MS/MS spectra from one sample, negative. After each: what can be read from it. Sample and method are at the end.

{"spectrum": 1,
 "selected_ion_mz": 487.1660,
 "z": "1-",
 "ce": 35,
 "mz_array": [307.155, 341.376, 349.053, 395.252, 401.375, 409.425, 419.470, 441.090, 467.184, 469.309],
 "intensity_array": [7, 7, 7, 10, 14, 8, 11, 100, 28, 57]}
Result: Ion formula probably C18H31O15-. Much of the strong signal is not assigned to this ion. Observed at 28.2 min.

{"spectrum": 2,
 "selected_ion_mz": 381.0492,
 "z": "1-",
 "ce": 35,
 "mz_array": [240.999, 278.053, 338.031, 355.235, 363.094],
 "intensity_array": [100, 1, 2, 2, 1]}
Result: Formula candidates: C13H17O11S- (score 0.46, explains 77%); C16H14ClN2O7- (score 0.18, explains 84%). Observed at 28.3 min.

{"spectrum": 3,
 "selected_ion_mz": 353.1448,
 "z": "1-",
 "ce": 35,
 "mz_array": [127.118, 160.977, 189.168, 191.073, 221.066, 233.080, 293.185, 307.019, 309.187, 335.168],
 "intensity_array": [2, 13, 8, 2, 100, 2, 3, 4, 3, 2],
 "assignment": ["", "", "", "", "C8H13O7- (C6H12O3 lost)", "", "", "", "", ""]}
Result: Ion formula probably C14H25O10-. (p = 0.68). Observed at 29.3 min.

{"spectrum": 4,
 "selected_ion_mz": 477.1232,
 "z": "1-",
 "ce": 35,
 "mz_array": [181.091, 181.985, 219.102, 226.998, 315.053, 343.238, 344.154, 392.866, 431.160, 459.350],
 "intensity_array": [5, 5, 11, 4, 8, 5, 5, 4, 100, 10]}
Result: Ion formula probably C19H25O14-. A better scan would help confirm this. Much of the strong signal is not assigned to this ion. Observed at 29.6 min.

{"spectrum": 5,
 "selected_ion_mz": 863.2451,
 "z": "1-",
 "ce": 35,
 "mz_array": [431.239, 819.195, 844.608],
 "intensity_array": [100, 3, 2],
 "assignment": ["C32H31O-", "", ""]}
Result: Ion formula probably C36H47O24-. A better scan would help confirm this. (p = 0.70). Observed at 29.7 min.

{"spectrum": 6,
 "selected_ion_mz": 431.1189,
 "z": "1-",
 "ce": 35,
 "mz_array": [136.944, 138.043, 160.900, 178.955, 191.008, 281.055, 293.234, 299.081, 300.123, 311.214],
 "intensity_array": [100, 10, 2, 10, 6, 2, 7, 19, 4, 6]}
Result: Ion formula probably C18H23O12-. Another ion of the same compound would help confirm this. Much of the strong signal is not assigned to this ion. Observed at 29.7 min.

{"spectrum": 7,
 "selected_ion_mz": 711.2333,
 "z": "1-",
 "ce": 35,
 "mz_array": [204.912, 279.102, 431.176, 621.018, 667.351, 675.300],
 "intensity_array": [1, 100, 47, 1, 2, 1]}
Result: Formula candidates: C29H43O20- (score 0.60, explains 79%). If C29H43O20-: fragment formulas: 431.176 C16H31O13-, 279.102 C18H15O3-. Observed at 30.2 min.

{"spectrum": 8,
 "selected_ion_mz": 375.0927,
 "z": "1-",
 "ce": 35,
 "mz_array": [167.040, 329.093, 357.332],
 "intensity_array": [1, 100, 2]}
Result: Ion formula probably C15H19O11-. Much of the strong signal is not assigned to this ion. Observed at 30.5 min.

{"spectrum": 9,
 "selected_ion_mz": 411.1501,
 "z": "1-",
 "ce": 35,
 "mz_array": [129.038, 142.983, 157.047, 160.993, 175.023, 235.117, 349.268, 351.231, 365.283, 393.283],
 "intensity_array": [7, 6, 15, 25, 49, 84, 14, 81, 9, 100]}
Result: Ion formula probably C16H27O12-. Much of the strong signal is not assigned to this ion. Observed at 30.9 min.

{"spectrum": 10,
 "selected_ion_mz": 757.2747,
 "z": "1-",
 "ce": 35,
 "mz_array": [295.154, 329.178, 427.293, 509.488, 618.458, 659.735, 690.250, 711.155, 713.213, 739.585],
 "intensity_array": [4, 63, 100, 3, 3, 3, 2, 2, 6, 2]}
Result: Unassigned. Observed at 31.1 min.

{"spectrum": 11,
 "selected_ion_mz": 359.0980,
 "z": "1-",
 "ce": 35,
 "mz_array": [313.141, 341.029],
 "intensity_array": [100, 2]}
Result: Ion formula probably C15H19O10-. A better scan would help confirm this. Much of the strong signal is not assigned to this ion. Observed at 31.1 min.

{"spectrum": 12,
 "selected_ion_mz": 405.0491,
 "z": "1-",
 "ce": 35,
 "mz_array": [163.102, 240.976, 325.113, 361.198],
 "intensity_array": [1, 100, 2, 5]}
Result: Reads as inorganic or metal-containing ion. (p = 0.65). Observed at 31.7 min.

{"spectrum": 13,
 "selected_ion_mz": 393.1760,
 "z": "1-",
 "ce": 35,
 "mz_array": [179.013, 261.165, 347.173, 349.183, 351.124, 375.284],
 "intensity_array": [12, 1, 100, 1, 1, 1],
 "assignment": ["", "", "C16H27O8- (CH2O2 lost)", "", "", ""]}
Result: Ion formula probably C17H29O10-. (p = 0.90). Observed at 31.8 min.

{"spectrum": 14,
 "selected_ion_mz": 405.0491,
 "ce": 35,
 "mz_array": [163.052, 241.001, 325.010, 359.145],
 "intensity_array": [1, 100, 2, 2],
 "assignment": ["", "C6H9O8S- (C9H8O3 lost)", "", ""]}
Result: Ion formula probably C15H17O11S-. (p = 0.64). Observed at 32.5 min.
Candidates for C15H18O11S [M-H]-, with the chance of each: 0.18 1-O-p-Coumaroyl-(b-glucose 6-O-sulfate), O=C(C=Cc1ccc(O)cc1)OC1OC(COS(=O)(=O)O)C(O)C(O)C1O; 0.07 O=C(C=Cc1ccc(O)cc1)OC1OC(CO)C(O)C(O)C1OS(=O)(=O)O; 0.75 something else

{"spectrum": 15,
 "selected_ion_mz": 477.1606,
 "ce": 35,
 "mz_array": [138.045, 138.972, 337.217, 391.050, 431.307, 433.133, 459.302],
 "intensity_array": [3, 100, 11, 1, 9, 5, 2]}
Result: Formula candidates: C24H31O6P2- (score 0.28, explains 81%). The spectrum may be mixed. Observed at 33.0 min.

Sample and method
Listed for the study as a whole: Petroselinum crispum, blank sample
Acquired on: LTQ-FT (Thermo Fisher Scientific)
Sample: organism: Petroselinum crispum; treatment: cultivation shelf grown, 15N labeled; cultivar: Paramount
Project: LC-MS analysis of parsley
Accession: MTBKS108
